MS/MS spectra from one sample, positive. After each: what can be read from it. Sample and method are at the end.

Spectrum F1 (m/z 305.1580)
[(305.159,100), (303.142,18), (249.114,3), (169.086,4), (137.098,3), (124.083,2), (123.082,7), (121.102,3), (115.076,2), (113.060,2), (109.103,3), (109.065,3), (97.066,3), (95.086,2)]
Low-mass fragments fit 137.098 C9H13O+, 109.103 C8H13+. No formula scored well. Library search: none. Eluted at 701 s.

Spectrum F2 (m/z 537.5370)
[(300.309,4), (299.306,20) C18H39N2O+, (283.284,25), (282.280,100) C18H36NO+, (281.296,16) C18H37N2+, (124.087,5)]
Tentatively N-[2-(hexadecanoylamino)ethyl]hexadecanamide, CCCCCCCCCCCCCCCC(=O)NCCNC(=O)CCCCCCCCCCCCCCC or a related isomer (C34H68N2O2, [M+H]+). Confidence 0.66. Eluted at 704 s.
Ranked candidates for C34H68N2O2 [M+H]+: 0.66 N-[2-(hexadecanoylamino)ethyl]hexadecanamide, CCCCCCCCCCCCCCCC(=O)NCCNC(=O)CCCCCCCCCCCCCCC | 0.34 something else

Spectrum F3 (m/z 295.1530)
[(295.154,42) C14H24NaO5+ (precursor), (293.137,26), (238.112,15), (237.110,97) C11H18NaO4+ loss of C3H6O, (221.114,22) C11H18NaO3+ loss of C3H6O2, (195.098,21) C9H16NaO3+, (183.064,10), (179.069,100) C8H12NaO3+, (137.096,16), (123.082,20) C8H11O+, (123.043,17) C5H8NaO2+, (121.100,13), (119.087,15) C9H11+, (95.087,12) C7H11+]
Best ion formula, uncertain: C14H24NaO5+. This scan alone may not settle the call. Confidence 0.74. Eluted at 713 s.
Ranked candidates for C14H24O5 [M+Na]+: 0.10 1,2-bis[(4S)-2,2-dimethyl-1,3-dioxolan-4-yl]but-3-en-2-ol, C=CC(O)(CC1COC(C)(C)O1)C1COC(C)(C)O1 | 0.90 something else

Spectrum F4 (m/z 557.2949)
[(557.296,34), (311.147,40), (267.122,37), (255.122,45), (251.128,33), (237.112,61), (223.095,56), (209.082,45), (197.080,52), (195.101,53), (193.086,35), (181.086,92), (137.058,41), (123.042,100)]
Candidate ion formulas, none certain: C26H46NaO11+ (score 0.11, explains 100%). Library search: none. Eluted at 720 s.

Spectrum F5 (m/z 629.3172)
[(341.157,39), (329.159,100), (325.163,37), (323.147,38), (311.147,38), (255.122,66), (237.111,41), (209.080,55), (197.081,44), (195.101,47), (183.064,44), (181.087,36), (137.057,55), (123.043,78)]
Candidate ion formulas, none certain: C29H50NaO13+ (score 0.10, explains 100%). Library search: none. Eluted at 720 s.

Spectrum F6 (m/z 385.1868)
[(383.207,16), (255.121,100) C11H20NaO5+, (237.111,23) C11H18NaO4+, (223.096,19) C10H16NaO4+, (209.082,16) C11H13O4+, (197.080,27), (195.102,16), (183.064,48), (181.084,35) C8H14NaO3+, (179.070,20), (137.056,22) C6H10NaO2+, (123.082,19) C8H11O+, (123.043,61), (121.063,18) C6H10NaO+]
Best ion formula, uncertain: C17H30NaO8+. Confidence 0.60. Eluted at 728 s.

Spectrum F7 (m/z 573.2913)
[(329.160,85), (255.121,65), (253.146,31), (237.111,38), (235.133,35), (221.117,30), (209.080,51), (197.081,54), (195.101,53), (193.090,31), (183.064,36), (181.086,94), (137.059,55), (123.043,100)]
Candidate ion formulas, none certain: C28H45O12+ (score 0.29, explains 92%); C32H45O7S+ (score 0.12, explains 96%). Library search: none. Eluted at 733 s.

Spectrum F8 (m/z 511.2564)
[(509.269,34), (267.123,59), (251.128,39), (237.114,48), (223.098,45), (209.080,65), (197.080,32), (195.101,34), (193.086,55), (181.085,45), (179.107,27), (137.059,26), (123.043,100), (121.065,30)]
Candidate ion formulas, none certain: C26H39O10+ (score 0.17, explains 95%). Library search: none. Eluted at 734 s.

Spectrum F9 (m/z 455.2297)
[(455.234,31), (453.211,44), (325.168,26) C17H25O6+, (265.108,30) C12H18NaO5+, (255.122,25), (237.113,54), (223.097,43), (209.082,89) C11H13O4+, (197.081,28), (195.101,26), (193.085,29), (181.087,30) C10H13O3+, (123.044,100), (121.063,25)]
Ion C21H36NaO9+, likely [M+Na]+ of C21H36O9; structure open. This scan alone may not settle the call. Confidence 0.80. Eluted at 740 s.

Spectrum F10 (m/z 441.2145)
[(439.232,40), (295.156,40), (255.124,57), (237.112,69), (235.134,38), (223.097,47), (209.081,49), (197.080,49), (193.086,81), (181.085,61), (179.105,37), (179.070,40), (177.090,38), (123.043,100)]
Neutral losses: C6H10O4 to 295.156. Candidate ion formulas, none certain: C22H33O9+ (score 0.31, explains 91%). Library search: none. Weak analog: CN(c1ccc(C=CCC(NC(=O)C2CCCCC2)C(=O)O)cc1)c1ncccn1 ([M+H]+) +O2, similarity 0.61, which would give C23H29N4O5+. Eluted at 741 s.

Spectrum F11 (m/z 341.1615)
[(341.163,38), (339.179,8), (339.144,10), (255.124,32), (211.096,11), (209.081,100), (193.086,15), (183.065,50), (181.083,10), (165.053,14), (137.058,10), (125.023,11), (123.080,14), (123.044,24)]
Candidate ion formulas, none certain: C18H21N4O3+ (score 0.35, explains 89%). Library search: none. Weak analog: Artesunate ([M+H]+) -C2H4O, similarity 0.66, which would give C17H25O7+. Eluted at 741 s.

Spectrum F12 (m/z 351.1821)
[(351.184,44), (349.188,100), (295.155,13), (293.139,33), (291.159,13) C15H24NaO4+ loss of C2H4O2, (237.112,12), (235.132,12), (235.096,23) C11H16NaO4+, (223.097,13), (221.117,15), (221.081,10) C10H14NaO4+, (193.085,13), (179.071,12) C10H11O3+, (123.044,20)]
Ion C17H28NaO6+, likely [M+Na]+ of C17H28O6; structure open. This scan alone may not settle the call. Confidence 0.77. Eluted at 741 s.

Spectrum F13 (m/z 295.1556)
[(295.156,29) C14H24NaO5+ (precursor), (293.176,9), (293.139,23), (237.113,100), (235.132,11) C12H20NaO3+ loss of C2H4O2, (235.098,17), (223.096,14), (207.101,14), (195.101,24), (181.084,12) C8H14NaO3+, (179.070,77) C8H12NaO3+, (163.075,8) C8H12NaO2+, (123.081,10) C8H11O+, (123.042,18) C5H8NaO2+]
Best ion formula, uncertain: C14H24NaO5+. Confidence 0.80. Eluted at 743 s.
Ranked candidates for C14H24O5 [M+Na]+: 0.16 1,2-bis[(4S)-2,2-dimethyl-1,3-dioxolan-4-yl]but-3-en-2-ol, C=CC(O)(CC1COC(C)(C)O1)C1COC(C)(C)O1 | 0.84 something else

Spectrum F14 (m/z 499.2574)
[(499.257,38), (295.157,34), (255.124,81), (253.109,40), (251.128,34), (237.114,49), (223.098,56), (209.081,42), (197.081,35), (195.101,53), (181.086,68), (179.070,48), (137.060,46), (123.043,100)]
Candidate ion formulas, none certain: C25H39O10+ (score 0.11, explains 100%). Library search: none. Eluted at 744 s.

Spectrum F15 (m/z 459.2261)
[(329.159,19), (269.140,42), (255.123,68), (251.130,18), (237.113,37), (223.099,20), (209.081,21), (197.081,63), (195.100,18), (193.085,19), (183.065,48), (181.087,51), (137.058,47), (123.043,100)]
Candidate ion formulas, none certain: C22H35O10+ (score 0.17, explains 96%). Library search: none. Eluted at 746 s.

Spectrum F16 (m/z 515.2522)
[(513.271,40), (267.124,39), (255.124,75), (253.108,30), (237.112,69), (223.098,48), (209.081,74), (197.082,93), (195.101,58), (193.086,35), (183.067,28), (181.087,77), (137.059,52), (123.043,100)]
Candidate ion formulas, none certain: C25H39O11+ (score 0.16, explains 92%). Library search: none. Eluted at 746 s.

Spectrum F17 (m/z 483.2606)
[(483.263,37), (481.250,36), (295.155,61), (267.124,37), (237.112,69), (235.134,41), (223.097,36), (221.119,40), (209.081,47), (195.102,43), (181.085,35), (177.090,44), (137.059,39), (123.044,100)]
Candidate ion formulas, none certain: C25H39O9+ (score 0.21, explains 96%). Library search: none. Eluted at 748 s.

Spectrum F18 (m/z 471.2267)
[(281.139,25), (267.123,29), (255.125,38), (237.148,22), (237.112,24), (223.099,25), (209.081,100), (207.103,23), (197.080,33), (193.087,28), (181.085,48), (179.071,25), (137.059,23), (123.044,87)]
Candidate ion formulas, none certain: C23H35O10+ (score 0.12, explains 96%). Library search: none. Eluted at 750 s.

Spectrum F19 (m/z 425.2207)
[(425.222,39), (423.209,45), (365.198,36), (295.156,57), (293.140,32) C14H22NaO5+, (237.113,73), (223.097,43), (209.082,43), (195.101,41), (181.085,42), (179.106,32), (179.069,49), (177.093,36) C11H13O2+, (123.044,100)]
Best ion formula, uncertain: C20H34NaO8+. This scan alone may not settle the call. Confidence 0.51. Eluted at 753 s.

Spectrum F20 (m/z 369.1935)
[(369.194,40) C17H30NaO7+ (precursor), (367.215,48), (367.176,27), (237.114,73), (223.095,29) C10H16NaO4+, (209.083,100), (193.086,17), (183.065,39), (181.087,32) C10H13O3+, (179.107,17), (179.069,31), (137.059,24), (123.044,47) C7H7O2+, (121.065,18) C8H9O+]
Best ion formula, uncertain: C17H30NaO7+. This scan alone may not settle the call. Confidence 0.58. Eluted at 754 s.

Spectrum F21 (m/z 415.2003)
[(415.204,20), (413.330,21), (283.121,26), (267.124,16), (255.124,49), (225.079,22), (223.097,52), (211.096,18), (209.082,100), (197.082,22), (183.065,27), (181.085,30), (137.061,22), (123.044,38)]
Candidate ion formulas, none certain: C20H31O9+ (score 0.16, explains 88%). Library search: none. Eluted at 755 s.

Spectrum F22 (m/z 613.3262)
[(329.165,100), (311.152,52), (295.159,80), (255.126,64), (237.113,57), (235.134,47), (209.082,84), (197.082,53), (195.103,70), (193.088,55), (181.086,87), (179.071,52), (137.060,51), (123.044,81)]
Candidate ion formulas, none certain: C31H49O12+ (score 0.27, explains 94%); C35H50O7P+ (score 0.10, explains 100%). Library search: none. Eluted at 760 s.

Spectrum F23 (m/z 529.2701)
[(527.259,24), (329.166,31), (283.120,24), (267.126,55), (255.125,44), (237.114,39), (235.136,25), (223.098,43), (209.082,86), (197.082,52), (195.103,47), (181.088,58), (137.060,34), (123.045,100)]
Candidate ion formulas, none certain: C30H42O6P+ (score 0.09, explains 100%). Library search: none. Eluted at 771 s.

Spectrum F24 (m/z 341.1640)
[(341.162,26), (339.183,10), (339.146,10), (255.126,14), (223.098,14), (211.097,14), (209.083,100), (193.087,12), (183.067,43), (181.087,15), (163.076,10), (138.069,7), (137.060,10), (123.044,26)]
Candidate ion formulas, none certain: C14H29O7S+ (score 0.17, explains 92%); C17H25O7+ (score 0.10, explains 88%). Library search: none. Eluted at 776 s.

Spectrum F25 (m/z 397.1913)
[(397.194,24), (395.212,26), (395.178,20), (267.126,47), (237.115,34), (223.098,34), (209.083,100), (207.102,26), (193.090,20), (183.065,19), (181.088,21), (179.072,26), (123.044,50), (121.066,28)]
Likely calcium adduct ion: CaC14H33N2O8+. Confidence 0.69. Eluted at 776 s.

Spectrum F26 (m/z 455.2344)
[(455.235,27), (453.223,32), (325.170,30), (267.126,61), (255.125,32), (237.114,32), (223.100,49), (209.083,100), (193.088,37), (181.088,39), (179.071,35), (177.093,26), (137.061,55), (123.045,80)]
Candidate ion formulas, none certain: C20H41O7P2+ (score 0.26, explains 100%). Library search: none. Eluted at 779 s.

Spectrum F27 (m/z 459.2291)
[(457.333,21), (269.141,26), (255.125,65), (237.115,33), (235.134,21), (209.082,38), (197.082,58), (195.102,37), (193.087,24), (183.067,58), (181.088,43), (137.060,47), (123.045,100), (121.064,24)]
Candidate ion formulas, none certain: C28H31N2O4+ (score 0.15, explains 93%). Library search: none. Eluted at 781 s.

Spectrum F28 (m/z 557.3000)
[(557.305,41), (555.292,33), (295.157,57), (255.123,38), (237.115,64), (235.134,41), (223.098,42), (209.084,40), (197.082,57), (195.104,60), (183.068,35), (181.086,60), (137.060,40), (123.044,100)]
Candidate ion formulas, none certain: C28H45O11+ (score 0.17, explains 91%); C25H49O11S+ (score 0.08, explains 91%). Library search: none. Eluted at 783 s.

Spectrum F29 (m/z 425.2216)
[(425.223,34), (423.242,45), (295.156,66), (237.113,92), (223.098,33) C12H15O4+, (209.083,53) C11H13O4+, (195.102,37) C11H15O3+, (193.086,42), (183.066,34), (181.087,65) C10H13O3+, (179.107,35) C11H15O2+, (179.070,47), (177.093,35) C11H13O2+, (123.044,100)]
Ion C20H34NaO8+, likely [M+Na]+ of C20H34O8; structure open. Confidence 0.89. Eluted at 784 s.

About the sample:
Organism: Homo sapiens
Instrument: maXis
Preparation in this study: Dry fecal swabs extracted with 90% ethanol, resuspended in 50% methanol; internal standards sulfonamides; C18 reverse-phase UHPLC, Bruker maXis Impact HD, positive ESI.
This injection: extract: 90% ethanol, resuspended in 50% methanol; method: C18 RP-UHPLC, positive ESI, Bruker maXis Impact HD; material: feces (swab extract)
Title: feeding study
Repository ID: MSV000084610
